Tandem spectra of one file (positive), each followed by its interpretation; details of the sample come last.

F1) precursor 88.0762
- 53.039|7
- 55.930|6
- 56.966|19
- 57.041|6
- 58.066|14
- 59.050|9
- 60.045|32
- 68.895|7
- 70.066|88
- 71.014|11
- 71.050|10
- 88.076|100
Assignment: Ion C4H10NO+, likely [M+H]+ of C4H9NO; structure open. Observed at 3.8 min.
Possible structures for C4H9NO [M+H]+ (probability): 0.43 N-ethylacetamide, CCNC(C)=O | 0.06 3-methylazetidin-2-ol, CC1CNC1O | 0.06 1-methylazetidin-2-ol, CN1CCC1O | 0.04 2-methylazetidin-2-ol, CC1(O)CCN1 | 0.41 other
Peak assignments: m/z 53.039 C4H5+ (H2O + NH3 lost) | m/z 58.066 C3H8N+ (CH2O lost) | m/z 59.050 C3H7O+ (CH3N lost) | m/z 60.045 C2H6NO+ (C2H4 lost) | m/z 70.066 C4H8N+ (H2O lost) | m/z 71.050 C4H7O+ (NH3 lost) | m/z 88.076 C4H10NO+ precursor

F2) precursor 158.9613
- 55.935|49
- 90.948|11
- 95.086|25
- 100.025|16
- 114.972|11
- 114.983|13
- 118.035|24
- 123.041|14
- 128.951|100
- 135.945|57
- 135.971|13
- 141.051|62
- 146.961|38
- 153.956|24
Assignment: Likely inorganic or metal-containing ion. Observed at 3.8 min.

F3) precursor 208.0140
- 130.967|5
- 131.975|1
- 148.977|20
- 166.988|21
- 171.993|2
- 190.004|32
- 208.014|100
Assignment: Likely inorganic or metal-containing ion. Observed at 3.8 min.

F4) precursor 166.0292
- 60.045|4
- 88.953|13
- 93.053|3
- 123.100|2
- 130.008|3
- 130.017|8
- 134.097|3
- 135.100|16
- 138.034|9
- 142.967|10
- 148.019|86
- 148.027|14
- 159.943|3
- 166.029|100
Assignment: Mass differences fit H2O to 148.019, CO to 138.034. Observed at 3.8 min.

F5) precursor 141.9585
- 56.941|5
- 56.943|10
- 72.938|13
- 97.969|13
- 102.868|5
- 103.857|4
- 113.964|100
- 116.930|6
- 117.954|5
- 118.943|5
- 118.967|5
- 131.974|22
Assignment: Likely inorganic or metal-containing ion. Observed at 3.8 min.

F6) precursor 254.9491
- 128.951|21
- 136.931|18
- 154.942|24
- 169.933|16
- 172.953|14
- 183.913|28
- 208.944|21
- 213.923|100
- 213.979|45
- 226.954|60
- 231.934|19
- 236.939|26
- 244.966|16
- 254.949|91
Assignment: Likely inorganic or metal-containing ion. Observed at 3.8 min.

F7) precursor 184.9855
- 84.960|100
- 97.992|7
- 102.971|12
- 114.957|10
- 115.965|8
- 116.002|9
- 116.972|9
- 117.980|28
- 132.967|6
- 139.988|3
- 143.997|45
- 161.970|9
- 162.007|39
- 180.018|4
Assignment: Likely inorganic or metal-containing ion. Observed at 3.8 min.

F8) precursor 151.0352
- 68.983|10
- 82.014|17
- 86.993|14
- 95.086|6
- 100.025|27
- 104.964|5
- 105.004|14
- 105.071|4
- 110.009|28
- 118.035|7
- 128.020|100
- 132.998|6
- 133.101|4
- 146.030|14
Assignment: Reads as magnesium adduct ion (MgC5H7N2O2+). This scan alone may not settle the call. Observed at 3.9 min.

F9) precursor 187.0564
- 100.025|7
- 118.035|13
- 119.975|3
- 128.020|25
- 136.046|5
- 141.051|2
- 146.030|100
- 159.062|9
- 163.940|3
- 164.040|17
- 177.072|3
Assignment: Reads as magnesium adduct ion (MgC5H11N2O4+). Observed at 3.9 min.

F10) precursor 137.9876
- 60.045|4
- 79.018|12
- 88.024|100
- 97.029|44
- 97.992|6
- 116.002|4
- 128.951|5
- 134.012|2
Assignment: Likely inorganic or metal-containing ion. This scan alone may not settle the call. Observed at 3.9 min.

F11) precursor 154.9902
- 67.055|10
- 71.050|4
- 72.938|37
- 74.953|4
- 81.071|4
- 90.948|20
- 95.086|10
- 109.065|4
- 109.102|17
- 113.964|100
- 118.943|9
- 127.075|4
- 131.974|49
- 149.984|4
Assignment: Likely inorganic or metal-containing ion. Observed at 3.9 min.

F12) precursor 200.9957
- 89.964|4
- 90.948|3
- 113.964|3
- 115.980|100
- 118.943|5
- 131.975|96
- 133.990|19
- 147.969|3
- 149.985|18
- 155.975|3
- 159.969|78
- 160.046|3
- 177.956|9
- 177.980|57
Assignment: Likely inorganic or metal-containing ion. Observed at 3.9 min.

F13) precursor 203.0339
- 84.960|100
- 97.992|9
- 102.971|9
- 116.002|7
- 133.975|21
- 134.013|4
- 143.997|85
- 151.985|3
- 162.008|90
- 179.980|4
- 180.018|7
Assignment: Reads as calcium adduct ion (CaC5H11N2O4+). Observed at 3.9 min.

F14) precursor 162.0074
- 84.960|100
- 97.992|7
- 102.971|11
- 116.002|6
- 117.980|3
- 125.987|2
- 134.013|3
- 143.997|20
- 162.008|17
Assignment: Likely inorganic or metal-containing ion. Observed at 3.9 min.

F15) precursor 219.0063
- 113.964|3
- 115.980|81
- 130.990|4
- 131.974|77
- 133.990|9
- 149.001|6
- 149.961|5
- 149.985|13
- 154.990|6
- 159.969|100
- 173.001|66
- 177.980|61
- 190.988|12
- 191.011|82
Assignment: Likely inorganic or metal-containing ion. Observed at 3.9 min.

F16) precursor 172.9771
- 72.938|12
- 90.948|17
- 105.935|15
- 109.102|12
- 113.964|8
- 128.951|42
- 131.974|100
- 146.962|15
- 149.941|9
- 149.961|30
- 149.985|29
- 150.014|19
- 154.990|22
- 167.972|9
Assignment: Likely inorganic or metal-containing ion. Observed at 3.9 min.

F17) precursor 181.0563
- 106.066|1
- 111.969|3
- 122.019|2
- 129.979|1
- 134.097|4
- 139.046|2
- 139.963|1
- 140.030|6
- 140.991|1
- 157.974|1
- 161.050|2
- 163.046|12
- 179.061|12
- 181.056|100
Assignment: Mass differences fit H2O to 163.046, HF to 161.050, C2H2O to 139.046. Low-mass fragments fit 106.066 C7H8N+. Observed at 3.9 min.

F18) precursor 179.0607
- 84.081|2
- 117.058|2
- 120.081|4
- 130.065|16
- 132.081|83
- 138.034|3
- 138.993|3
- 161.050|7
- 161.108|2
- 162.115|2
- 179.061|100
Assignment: Not annotated. Observed at 3.9 min.

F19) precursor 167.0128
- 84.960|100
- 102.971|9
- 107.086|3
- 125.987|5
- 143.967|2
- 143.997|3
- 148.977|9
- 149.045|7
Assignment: Likely inorganic or metal-containing ion. This scan alone may not settle the call. Observed at 3.9 min.

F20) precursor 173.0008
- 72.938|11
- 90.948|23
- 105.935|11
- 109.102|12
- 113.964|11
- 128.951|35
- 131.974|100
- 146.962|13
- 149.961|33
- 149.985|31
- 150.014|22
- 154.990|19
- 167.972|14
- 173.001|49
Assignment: Likely inorganic or metal-containing ion. Observed at 3.9 min.

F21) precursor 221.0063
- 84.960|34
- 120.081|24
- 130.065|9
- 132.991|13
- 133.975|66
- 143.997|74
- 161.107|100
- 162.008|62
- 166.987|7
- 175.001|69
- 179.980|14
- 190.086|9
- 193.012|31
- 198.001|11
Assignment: Mass differences fit CO to 193.012, CH2O2 to 175.001. Observed at 3.9 min.

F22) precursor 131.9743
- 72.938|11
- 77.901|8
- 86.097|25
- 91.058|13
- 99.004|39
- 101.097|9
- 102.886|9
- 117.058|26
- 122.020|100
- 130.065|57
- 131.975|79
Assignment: No annotation. Observed at 3.9 min.

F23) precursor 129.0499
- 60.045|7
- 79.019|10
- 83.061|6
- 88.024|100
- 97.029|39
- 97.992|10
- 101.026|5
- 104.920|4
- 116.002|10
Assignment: Low-mass fragments fit 83.061 C4H7N2+, 60.045 C2H6NO+. Observed at 3.9 min.

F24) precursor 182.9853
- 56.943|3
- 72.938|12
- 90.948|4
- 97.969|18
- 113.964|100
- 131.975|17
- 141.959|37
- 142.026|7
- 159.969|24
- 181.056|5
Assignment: Likely inorganic or metal-containing ion. Observed at 3.9 min.

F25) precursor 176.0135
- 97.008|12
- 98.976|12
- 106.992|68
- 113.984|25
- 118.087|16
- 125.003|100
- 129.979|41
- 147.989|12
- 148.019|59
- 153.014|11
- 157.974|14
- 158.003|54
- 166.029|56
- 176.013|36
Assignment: Mass differences fit H2O to 158.003, CO to 148.019. Observed at 3.9 min.

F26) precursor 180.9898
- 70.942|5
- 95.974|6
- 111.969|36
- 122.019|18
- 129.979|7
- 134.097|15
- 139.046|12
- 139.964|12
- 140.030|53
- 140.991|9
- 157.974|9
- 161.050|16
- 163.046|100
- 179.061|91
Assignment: Likely inorganic or metal-containing ion. This scan alone may not settle the call. Observed at 3.9 min.

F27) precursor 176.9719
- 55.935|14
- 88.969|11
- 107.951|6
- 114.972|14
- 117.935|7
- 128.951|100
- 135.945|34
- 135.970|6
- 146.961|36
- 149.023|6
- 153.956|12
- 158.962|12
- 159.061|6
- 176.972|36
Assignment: Likely inorganic or metal-containing ion. Observed at 3.9 min.

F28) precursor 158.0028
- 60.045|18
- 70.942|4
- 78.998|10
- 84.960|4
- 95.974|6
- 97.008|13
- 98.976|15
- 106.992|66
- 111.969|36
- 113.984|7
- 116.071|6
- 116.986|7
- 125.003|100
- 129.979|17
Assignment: Not annotated. Observed at 3.9 min.

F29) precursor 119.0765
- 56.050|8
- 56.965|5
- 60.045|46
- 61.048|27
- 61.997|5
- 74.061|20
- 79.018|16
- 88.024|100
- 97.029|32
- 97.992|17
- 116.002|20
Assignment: Unassigned. Observed at 3.9 min.

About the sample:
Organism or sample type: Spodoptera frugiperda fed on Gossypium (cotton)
Mass spectrometer: Q Exactive
Preparation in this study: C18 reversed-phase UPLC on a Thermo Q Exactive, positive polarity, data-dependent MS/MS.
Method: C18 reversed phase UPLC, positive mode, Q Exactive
Material: larval faeces
Title: Massive Cotton pos gutcontent faeces
